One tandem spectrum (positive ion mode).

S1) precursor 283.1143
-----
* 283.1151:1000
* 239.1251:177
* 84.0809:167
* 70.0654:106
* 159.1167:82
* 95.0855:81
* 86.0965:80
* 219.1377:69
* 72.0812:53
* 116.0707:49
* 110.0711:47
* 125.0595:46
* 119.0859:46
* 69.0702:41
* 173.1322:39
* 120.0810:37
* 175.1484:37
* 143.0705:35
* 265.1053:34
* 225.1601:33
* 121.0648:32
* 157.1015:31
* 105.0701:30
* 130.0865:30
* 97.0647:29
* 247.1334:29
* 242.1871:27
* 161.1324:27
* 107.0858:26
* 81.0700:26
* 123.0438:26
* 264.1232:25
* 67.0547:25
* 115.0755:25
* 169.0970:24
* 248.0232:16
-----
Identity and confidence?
Mass differences fit CO2 to 239.1251. Low-mass fragments fit 159.1167 C12H15+, 157.1015 C12H13+, 143.0705 C7H11O3+, 119.0859 C9H11+, 116.0707 C5H10NO2+, 115.0755 C6H11O2+, 107.0858 C8H11+, 105.0701 C8H9+, 95.0855 C7H11+, 81.0700 C6H9+, 72.0812 C4H10N+, 70.0654 C4H8N+, 69.0702 C5H9+, 67.0547 C5H7+. Possible markers: 70.0654 (proline immonium). No formula scored well. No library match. RT = 120 s

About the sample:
Sample origin: Mus musculus
MS platform: Q Exactive
Preparation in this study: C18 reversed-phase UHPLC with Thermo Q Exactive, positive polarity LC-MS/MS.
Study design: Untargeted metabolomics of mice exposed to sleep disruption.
Treatment: sleep disruption (group not specified)
Strain: C57BL/6N
Method: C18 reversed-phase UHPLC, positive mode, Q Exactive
Study: ONR MouseStudy
MassIVE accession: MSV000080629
